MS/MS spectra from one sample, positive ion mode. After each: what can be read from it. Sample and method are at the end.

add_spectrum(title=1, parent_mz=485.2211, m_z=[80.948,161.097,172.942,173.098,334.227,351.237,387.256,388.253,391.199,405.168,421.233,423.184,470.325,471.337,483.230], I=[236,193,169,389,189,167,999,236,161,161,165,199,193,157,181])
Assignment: C24H37O8S+; most likely C24H36O8S as [M+H]+. No structure assigned. Likely class: Steroids and steroid derivatives. A better scan would help confirm this. (p = 0.78). Retention 284 s.
Peak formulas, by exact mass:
423.184: C22H31O6S+ (loss of C2H6O2)
391.199: C22H31O4S+ (loss of C2H6O4)
387.256: C24H35O4+ (loss of H2O4S)
173.098: C12H13O+
161.097: C11H13O+

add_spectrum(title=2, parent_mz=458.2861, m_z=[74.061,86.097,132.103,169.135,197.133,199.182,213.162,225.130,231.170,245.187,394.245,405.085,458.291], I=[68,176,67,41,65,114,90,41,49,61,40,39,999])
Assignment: Small ions: 86.097 C5H12N+, 74.061 C3H8NO+. Possible markers: 86.097 (leucine or isoleucine immonium). Candidate ion formulas, none certain: C22H40N3O7+ 0.09. Retention 249 s.

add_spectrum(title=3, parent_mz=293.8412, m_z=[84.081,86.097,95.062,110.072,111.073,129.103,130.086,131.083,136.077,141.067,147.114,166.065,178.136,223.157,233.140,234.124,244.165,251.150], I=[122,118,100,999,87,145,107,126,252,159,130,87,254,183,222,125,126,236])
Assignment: Small ions: 86.097 C5H12N+, 84.081 C5H10N+. Retention 193 s.

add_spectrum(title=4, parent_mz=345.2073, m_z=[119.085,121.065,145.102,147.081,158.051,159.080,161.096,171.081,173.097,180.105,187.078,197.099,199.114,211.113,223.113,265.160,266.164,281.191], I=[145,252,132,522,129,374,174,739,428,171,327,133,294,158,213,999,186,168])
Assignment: Tentatively Deprodone, CC(=O)C1(O)CCC2C3CCC4=CC(=O)C=CC4(C)C3C(O)CC21C or a related isomer (C21H28O4, [M+H]+). Likely class: Steroids and steroid derivatives. (p = 0.51). Retention 289 s.
Peak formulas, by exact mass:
281.191: C20H25O+ (loss of CH2O2 + H2O)
265.160: C19H21O+ (loss of C2H8O3)
211.113: C15H15O+
199.114: C14H15O+
197.099: C14H13O+
187.078: C12H11O2+
173.097: C12H13O+
171.081: C12H11O+
161.096: C11H13O+
159.080: C11H11O+
147.081: C10H11O+
145.102: C11H13+
121.065: C8H9O+
119.085: C9H11+
Structure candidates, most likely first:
Deprodone, CC(=O)C1(O)CCC2C3CCC4=CC(=O)C=CC4(C)C3C(O)CC21C as [M+H]+, p=0.41
20beta-Dihydroprednisolone, CC12C=CC(=O)C=C1CCC1C2C(O)CC2(C)C1CCC2(O)C(O)CO as [M+H-H2O]+, p=0.14
CC(=O)C1(O)CCC2C3C(O)CC4=CC(=O)C=CC4(C)C3CCC21C as [M+H]+, p=0.11
CC(=O)C1(O)CCC2C3CC(O)C4=CC(=O)C=CC4(C)C3CCC21C as [M+H]+, p=0.05
not listed, p=0.29

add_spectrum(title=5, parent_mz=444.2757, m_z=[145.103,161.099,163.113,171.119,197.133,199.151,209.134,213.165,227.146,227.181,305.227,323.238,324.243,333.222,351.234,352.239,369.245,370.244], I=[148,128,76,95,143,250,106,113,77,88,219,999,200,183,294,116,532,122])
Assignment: Neutral losses: C2H5NO2 to 369.245. Candidate ion formulas, none certain: C26H38NO5+ 0.64. Assuming C26H38NO5+: assigned ions: 370.244 C23H32NO3+, 369.245 C24H33O3+, 351.234 C24H31O2+, 333.222 C24H29O+, 323.238 C23H31O+, 305.227 C23H29+, 227.181 C17H23+, 227.146 C16H19O+, 213.165 C16H21+, 209.134 C16H17+, 199.151 C15H19+, 197.133 C15H17+, 171.119 C13H15+, 163.113 C11H15O+, 161.099 C11H13O+, 145.103 C11H13+. Retention 304 s.

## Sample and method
Organism: Acinonyx jubatus
Acquired on: maXis
Material: feces
Time: DAY 11
Method: C18 positive ESI maXis
Treatment: diet change to new meat diet
Health: healthy
Study: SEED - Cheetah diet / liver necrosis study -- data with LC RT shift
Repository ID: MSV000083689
